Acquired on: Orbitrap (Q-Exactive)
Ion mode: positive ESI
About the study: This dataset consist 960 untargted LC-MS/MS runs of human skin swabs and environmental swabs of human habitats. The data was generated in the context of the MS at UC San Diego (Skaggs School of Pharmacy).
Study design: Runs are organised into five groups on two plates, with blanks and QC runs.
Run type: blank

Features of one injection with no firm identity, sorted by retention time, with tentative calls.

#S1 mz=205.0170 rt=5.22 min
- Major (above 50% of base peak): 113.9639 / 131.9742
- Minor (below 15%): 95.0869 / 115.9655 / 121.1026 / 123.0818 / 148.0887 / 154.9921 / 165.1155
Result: Likely iron adduct ion: FeC7H9N4+.

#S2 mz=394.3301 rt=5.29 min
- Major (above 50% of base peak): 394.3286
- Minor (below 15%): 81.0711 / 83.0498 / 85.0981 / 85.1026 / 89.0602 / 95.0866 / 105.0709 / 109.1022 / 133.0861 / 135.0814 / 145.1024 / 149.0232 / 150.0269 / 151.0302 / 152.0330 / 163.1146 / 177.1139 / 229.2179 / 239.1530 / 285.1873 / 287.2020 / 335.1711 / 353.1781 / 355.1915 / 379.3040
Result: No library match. No confident formula. Small ions: 149.0232 C8H5O3+, 133.0861 C6H13O3+, 89.0602 C4H9O2+. Possible markers: 149.0232 (phthalate), 133.0861 (polyethylene glycol unit), 89.0602 (polyethylene glycol unit).

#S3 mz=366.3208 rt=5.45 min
- Major (above 50% of base peak): 89.0602 / 303.2316 / 349.2960 [C19H41O5+ loss of NH3]
- Moderate (15-50%): 85.1017 [C6H13+] / 133.0859 / 195.1226 [C8H19O5+ loss of C11H25N] / 257.2259 / 304.2349 / 327.2290 / 350.2987
- Minor (below 15%): 81.0711 / 83.0869 / 90.0645 / 95.0859 [C7H11+] / 97.1027 / 107.0706 [C4H11O3+] / 109.1016 [C8H13+] / 123.1170 [C9H15+] / 134.0908 / 149.1345 / 151.0983 / 177.1122 / 201.1662 / 243.2364 / 258.2341 / 285.2259 / 325.2191 / 327.1950
Result: Likely formula C19H40O5 ([M+NH4]+, ion C19H44NO5+). Likely class: Organooxygen compounds.
Candidates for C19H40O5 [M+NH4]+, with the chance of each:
2-[2-[2-(2-undecoxyethoxy)ethoxy]ethoxy]ethanol, CCCCCCCCCCCOCCOCCOCCOCCO (38%)
none of these (62%)

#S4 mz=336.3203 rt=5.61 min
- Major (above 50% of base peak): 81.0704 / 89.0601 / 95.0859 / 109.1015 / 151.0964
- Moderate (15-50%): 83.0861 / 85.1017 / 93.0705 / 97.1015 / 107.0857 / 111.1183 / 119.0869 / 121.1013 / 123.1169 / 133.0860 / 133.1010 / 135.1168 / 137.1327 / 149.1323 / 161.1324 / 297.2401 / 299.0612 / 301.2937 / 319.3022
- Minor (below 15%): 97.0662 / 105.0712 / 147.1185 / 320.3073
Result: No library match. No confident formula. Small ions: 135.1168 C10H15+, 133.1010 C10H13+, 133.0860 C6H13O3+, 123.1169 C9H15+, 121.1013 C9H13+, 109.1015 C8H13+, 107.0857 C8H11+, 97.1015 C7H13+, 95.0859 C7H11+, 93.0705 C7H9+, 89.0601 C4H9O2+, 85.1017 C6H13+, 83.0861 C6H11+, 81.0704 C6H9+. Possible markers: 133.0860 (polyethylene glycol unit), 89.0601 (polyethylene glycol unit).

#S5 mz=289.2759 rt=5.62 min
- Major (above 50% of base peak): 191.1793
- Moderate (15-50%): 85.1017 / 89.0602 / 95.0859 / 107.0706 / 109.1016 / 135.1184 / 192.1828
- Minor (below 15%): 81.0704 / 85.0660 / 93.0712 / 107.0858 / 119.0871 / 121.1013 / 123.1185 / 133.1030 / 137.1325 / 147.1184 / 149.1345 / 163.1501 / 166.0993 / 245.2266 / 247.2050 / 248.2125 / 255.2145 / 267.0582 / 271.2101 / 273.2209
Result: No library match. No confident formula. Small ions: 107.0706 C4H11O3+, 89.0602 C4H9O2+, 85.1017 C6H13+, 81.0704 C6H9+. Possible markers: 89.0602 (polyethylene glycol unit).

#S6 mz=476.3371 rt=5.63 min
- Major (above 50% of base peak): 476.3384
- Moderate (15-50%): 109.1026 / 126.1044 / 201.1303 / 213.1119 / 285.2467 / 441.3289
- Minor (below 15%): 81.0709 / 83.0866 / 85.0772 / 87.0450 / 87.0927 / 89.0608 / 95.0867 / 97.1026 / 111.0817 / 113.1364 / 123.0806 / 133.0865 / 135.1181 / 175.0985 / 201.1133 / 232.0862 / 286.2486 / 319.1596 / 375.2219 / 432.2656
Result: Best ion formula, uncertain: C28H46NO5+. This scan alone may not settle the call.

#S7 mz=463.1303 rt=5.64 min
- Major (above 50% of base peak): 223.0634 / 225.0424 / 299.0611 [C16H13NO3S+•]
- Moderate (15-50%): 91.0578 [C4H11S+] / 144.0225 / 167.0553 / 300.0617 / 337.1817 / 355.0697 [C19H10F3N2O2+ loss of C4H12OS] / 355.1927
- Minor (below 15%): 112.0872 / 143.0404 / 149.0447 / 224.0639 / 226.0469 / 227.0251 / 281.0507 / 283.0353 / 285.0142 / 297.0818 / 299.0292 [C15H8FN2O2S+ loss of C8H14F2O] / 299.2629 / 301.0595 [C16H8F3N2O+ loss of C7H14O2S] / 335.1735 / 356.0698 / 359.0269 / 427.3069 / 447.3480
Result: Best ion formula, uncertain: C23H22F3N2O3S+.

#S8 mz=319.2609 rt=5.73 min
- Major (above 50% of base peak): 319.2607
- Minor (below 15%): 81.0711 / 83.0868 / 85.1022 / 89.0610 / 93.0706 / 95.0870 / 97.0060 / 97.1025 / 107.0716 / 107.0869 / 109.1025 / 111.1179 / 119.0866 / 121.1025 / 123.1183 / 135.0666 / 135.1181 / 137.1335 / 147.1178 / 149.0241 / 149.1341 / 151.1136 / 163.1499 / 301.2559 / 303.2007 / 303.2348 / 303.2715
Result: Ion formula C19H36NaO2+; adduct and structure open. This scan alone may not settle the call.
